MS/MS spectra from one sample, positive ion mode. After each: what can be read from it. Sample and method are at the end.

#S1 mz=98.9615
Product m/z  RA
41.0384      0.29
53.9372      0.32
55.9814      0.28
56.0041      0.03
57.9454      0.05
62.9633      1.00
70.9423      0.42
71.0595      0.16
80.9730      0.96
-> Reads as inorganic or metal-containing ion. (p = 0.80).

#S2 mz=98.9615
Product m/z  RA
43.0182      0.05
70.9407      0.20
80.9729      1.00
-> Reads as inorganic or metal-containing ion. (p = 0.80).

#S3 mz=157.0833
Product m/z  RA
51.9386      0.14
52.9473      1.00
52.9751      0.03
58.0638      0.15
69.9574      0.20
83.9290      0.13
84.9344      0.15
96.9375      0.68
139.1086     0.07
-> Reads as inorganic or metal-containing ion. (p = 0.80).

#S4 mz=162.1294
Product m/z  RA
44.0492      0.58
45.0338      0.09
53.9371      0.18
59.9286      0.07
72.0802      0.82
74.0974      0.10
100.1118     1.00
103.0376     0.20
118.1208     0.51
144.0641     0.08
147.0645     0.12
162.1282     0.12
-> By mass alone: 100.1118 C6H14N+, 72.0802 C4H10N+, 44.0492 C2H6N+.

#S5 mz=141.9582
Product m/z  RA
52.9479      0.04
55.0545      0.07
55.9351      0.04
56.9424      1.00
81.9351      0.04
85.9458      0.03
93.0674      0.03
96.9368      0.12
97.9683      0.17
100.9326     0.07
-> Reads as inorganic or metal-containing ion. (p = 0.80).

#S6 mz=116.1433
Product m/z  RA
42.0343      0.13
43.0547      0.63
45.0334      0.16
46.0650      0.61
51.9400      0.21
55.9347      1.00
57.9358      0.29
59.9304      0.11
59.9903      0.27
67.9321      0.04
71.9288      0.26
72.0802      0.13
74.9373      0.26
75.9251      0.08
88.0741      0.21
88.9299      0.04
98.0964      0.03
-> Likely formula C7H17N ([M+H]+, ion C7H18N+). Much of the strong signal is not assigned to this ion.

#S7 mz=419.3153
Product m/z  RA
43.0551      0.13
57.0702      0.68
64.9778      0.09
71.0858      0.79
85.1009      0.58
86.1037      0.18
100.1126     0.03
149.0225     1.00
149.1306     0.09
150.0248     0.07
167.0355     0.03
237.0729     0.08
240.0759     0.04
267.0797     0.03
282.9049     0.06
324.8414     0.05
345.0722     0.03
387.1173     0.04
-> Tentative composition C26H43O4+. This spectrum alone may not be enough to confirm it. (p = 0.77).
Peaks:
  43.0551 C3H7+
  57.0702 C4H9+
  71.0858 C5H11+
  85.1009 C6H13+
  149.0225 C8H5O3+

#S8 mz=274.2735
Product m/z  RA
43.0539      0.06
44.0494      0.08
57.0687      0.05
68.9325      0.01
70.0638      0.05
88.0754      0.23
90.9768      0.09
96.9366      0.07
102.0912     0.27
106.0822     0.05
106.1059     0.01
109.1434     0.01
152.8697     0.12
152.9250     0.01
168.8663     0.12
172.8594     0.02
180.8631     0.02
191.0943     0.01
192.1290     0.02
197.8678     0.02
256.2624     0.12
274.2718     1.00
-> Precursor loses H2O to 256.2624. By mass alone: 102.0912 C5H12NO+, 88.0754 C4H10NO+, 44.0494 C2H6N+, 43.0539 C3H7+.

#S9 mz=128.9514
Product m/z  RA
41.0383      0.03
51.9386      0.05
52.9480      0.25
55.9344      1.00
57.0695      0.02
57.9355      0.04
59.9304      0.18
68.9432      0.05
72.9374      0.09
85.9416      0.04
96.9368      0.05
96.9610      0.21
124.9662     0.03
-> Reads as inorganic or metal-containing ion. (p = 0.80).

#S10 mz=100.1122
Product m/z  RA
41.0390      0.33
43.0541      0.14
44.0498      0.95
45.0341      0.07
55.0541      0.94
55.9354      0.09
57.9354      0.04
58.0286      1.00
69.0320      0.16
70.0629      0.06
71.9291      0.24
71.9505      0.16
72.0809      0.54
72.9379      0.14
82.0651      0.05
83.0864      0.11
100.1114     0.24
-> Likely formula C6H13N ([M+H]+, ion C6H14N+). (p = 0.96).
Peaks:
  41.0390 C3H5+
  43.0541 C3H7+
  44.0498 C2H6N+
  55.0541 C4H7+
  72.0809 C4H10N+
  100.1114 C6H14N+ precursor
Chance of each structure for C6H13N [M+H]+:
  CC1CCCCN1, p=13%
  Cyclohexylamine, NC1CCCCC1, p=6%
  2,5-dimethylpyrrolidine, CC1CCC(C)N1, p=3%
  none of these, p=78%

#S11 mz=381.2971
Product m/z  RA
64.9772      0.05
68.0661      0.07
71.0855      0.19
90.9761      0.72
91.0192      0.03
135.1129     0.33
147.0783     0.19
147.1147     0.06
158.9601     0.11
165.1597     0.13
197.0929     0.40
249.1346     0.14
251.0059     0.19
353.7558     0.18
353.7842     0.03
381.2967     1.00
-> By mass alone: 135.1129 C5H15N2O2+, 71.0855 C5H11+.

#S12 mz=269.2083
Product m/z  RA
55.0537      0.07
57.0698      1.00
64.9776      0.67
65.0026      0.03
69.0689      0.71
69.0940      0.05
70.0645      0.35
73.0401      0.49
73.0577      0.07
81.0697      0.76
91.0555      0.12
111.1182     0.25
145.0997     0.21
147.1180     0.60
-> By mass alone: 57.0698 C4H9+, 55.0537 C4H7+.

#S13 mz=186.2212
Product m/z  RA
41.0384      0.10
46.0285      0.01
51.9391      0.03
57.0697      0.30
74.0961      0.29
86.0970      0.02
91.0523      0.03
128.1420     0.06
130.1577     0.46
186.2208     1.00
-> Composition C12H28N+; not identified further. Likely class: Organonitrogen compounds. (p = 1.00).
Peaks:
  41.0384 C3H5+
  57.0697 C4H9+
  74.0961 C4H12N+
  186.2208 C12H28N+ precursor

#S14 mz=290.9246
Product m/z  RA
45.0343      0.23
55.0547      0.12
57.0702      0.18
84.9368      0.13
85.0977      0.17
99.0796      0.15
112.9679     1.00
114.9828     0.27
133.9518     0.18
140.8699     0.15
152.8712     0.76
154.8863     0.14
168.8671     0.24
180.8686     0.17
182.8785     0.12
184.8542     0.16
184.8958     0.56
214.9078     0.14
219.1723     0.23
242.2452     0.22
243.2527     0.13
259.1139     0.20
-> By mass alone: 57.0702 C4H9+, 55.0547 C4H7+.

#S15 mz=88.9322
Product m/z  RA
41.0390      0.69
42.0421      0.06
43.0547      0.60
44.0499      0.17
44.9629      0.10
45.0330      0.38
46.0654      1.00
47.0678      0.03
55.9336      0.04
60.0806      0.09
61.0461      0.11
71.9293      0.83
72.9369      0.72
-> Likely iron adduct ion: FeHO2+. (p = 0.97).

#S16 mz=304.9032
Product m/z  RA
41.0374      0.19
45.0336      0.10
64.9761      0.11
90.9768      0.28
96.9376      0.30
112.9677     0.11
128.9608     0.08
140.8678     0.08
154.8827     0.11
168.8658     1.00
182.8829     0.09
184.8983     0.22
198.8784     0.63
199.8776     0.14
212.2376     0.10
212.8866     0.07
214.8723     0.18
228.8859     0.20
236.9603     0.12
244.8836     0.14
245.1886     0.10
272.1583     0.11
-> Reads as inorganic or metal-containing ion. (p = 0.80).

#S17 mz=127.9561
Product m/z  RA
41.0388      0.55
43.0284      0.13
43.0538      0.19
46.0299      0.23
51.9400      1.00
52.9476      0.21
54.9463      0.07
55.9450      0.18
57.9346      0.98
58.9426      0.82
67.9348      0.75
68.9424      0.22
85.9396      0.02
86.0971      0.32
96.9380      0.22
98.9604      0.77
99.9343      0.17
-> Reads as inorganic or metal-containing ion. (p = 0.80).

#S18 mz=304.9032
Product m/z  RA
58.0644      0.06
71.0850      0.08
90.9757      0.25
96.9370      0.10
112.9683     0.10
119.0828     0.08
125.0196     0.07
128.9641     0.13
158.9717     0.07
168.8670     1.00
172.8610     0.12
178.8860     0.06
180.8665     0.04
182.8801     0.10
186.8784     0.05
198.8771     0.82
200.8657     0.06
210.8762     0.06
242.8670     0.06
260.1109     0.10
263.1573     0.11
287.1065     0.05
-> Reads as inorganic or metal-containing ion. (p = 0.80).

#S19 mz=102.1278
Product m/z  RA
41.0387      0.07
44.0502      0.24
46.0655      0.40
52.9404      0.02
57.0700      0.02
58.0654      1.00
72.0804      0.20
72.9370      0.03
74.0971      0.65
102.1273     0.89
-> [M+H]+ of C6H15N, probably Triethylamine, CCN(CC)CC. Likely class: Organonitrogen compounds. (p = 0.80).
Peaks:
  41.0387 C3H5+
  44.0502 C2H6N+
  46.0655 C2H8N+
  58.0654 C3H8N+
  72.0804 C4H10N+
  74.0971 C4H12N+
  102.1273 C6H16N+ precursor
Chance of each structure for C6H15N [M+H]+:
  Triethylamine, CCN(CC)CC, p=80%
  none of these, p=20%

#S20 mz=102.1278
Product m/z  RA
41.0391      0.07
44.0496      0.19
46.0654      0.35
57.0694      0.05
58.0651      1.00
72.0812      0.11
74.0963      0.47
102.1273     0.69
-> [M+H]+ of C6H15N, probably Triethylamine, CCN(CC)CC. Likely class: Organonitrogen compounds. (p = 0.80).
Peaks:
  41.0391 C3H5+
  44.0496 C2H6N+
  46.0654 C2H8N+
  57.0694 C4H9+
  58.0651 C3H8N+
  72.0812 C4H10N+
  74.0963 C4H12N+
  102.1273 C6H16N+ precursor
Chance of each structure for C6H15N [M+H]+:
  Triethylamine, CCN(CC)CC, p=80%
  none of these, p=20%

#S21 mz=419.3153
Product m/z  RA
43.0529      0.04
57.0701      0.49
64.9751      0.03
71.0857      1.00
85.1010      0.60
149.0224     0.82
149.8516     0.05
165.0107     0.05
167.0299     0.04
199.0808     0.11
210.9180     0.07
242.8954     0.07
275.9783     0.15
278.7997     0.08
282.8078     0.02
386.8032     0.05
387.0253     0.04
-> Tentative composition C26H43O4+. This spectrum alone may not be enough to confirm it. (p = 0.74).
Peaks:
  57.0701 C4H9+
  71.0857 C5H11+
  85.1010 C6H13+
  149.0224 C8H5O3+

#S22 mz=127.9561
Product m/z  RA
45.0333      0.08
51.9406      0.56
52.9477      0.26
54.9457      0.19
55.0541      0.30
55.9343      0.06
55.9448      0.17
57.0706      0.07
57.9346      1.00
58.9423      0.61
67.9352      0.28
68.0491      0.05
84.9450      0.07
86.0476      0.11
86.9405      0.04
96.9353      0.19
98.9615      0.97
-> Reads as inorganic or metal-containing ion. (p = 0.80).

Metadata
Organism: Homo sapiens
Acquired on: 6545 Q-TOF LC/MS
Project: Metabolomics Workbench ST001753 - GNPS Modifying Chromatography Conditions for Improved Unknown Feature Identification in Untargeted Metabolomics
